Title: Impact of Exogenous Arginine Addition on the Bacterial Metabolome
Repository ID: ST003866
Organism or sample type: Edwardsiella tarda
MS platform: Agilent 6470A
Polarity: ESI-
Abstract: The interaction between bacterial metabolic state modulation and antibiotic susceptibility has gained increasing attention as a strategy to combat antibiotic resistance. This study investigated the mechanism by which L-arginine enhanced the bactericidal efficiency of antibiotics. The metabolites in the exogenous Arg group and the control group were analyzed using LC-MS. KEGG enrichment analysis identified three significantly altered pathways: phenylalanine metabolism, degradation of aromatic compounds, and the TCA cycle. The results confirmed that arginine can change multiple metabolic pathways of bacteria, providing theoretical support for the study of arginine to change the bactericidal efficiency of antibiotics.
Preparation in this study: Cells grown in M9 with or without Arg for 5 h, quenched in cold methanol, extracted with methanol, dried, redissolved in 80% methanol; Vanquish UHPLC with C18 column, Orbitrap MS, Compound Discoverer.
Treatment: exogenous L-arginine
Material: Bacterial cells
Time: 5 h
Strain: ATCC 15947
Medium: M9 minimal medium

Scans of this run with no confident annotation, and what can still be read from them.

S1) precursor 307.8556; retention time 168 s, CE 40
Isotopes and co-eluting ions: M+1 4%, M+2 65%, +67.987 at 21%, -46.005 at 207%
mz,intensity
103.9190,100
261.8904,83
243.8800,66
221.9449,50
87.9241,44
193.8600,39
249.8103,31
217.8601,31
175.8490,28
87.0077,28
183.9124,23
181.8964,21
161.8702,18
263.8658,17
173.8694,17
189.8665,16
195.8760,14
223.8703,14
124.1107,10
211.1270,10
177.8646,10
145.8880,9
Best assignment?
Reads as inorganic or metal-containing ion. (p = 0.80)

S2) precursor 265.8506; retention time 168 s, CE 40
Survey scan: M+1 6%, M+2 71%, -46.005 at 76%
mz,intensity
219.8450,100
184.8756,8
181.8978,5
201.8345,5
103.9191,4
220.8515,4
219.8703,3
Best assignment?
Reads as inorganic or metal-containing ion. (p = 0.80)

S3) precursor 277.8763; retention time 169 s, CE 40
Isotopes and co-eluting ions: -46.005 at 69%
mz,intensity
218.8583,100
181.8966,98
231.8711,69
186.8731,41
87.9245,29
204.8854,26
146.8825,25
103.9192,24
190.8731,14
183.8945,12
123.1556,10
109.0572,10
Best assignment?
Reads as inorganic or metal-containing ion. (p = 0.80)

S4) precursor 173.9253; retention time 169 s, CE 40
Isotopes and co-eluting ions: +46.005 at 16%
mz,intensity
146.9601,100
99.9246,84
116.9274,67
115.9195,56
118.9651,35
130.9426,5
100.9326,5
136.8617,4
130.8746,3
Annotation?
Reads as inorganic or metal-containing ion. (p = 0.80)

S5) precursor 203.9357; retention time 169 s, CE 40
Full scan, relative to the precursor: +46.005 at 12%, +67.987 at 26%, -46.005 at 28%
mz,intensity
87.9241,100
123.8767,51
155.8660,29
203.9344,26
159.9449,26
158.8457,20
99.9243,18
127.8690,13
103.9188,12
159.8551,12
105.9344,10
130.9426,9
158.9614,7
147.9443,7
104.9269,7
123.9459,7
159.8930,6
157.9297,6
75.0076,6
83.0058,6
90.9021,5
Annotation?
Reads as inorganic or metal-containing ion. (p = 0.80)

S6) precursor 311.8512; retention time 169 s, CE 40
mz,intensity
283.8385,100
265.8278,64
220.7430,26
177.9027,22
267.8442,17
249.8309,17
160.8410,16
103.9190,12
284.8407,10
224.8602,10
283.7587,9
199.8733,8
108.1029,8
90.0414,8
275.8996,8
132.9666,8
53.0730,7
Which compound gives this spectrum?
Reads as inorganic or metal-containing ion. (p = 0.80) The spectrum may be mixed.

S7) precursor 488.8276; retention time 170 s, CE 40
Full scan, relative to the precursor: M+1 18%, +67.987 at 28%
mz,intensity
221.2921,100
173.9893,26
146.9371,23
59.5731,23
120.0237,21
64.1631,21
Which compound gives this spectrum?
Reads as inorganic or metal-containing ion. This scan alone may not settle the call. (p = 0.78)

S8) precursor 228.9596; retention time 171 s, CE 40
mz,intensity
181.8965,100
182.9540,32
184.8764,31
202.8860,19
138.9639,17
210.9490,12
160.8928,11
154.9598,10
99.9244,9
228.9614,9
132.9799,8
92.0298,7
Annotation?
Reads as inorganic or metal-containing ion. (p = 0.80) The spectrum may be mixed.

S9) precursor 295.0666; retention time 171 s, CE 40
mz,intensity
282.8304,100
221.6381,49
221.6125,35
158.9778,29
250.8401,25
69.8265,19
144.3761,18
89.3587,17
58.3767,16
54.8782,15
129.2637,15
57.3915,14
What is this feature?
Reads as inorganic or metal-containing ion. This scan alone may not settle the call. (p = 0.78) The spectrum may be mixed.

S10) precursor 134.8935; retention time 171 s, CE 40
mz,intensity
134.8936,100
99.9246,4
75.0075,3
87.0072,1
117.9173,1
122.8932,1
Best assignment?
Reads as inorganic or metal-containing ion. This scan alone may not settle the call. (p = 0.77) The spectrum may be mixed.

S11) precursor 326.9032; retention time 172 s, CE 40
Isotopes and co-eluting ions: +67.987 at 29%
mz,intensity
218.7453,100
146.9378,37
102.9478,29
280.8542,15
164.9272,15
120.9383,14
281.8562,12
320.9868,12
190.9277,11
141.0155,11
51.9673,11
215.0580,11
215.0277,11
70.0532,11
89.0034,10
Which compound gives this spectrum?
Reads as inorganic or metal-containing ion. (p = 0.65)

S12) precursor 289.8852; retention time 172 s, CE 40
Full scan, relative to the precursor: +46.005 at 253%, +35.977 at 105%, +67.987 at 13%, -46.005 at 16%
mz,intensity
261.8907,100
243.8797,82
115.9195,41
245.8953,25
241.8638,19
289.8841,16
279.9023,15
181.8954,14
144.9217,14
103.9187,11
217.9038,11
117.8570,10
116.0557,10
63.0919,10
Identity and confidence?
Reads as inorganic or metal-containing ion. (p = 0.80)

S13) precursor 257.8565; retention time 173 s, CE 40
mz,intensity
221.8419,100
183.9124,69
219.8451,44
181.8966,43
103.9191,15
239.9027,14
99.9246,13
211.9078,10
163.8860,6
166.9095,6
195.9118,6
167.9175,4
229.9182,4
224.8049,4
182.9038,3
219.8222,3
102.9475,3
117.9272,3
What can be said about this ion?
Reads as inorganic or metal-containing ion. (p = 0.80) The spectrum may be mixed.

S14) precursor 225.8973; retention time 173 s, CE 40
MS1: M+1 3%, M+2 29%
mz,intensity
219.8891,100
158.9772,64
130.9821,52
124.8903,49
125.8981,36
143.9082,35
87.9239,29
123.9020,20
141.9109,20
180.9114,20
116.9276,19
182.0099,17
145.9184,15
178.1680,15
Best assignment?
Reads as inorganic or metal-containing ion. (p = 0.80)

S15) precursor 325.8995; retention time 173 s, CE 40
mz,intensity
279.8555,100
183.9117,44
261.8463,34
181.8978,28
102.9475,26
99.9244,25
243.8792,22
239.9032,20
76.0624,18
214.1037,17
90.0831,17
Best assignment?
Reads as inorganic or metal-containing ion. (p = 0.80) The spectrum may be mixed.
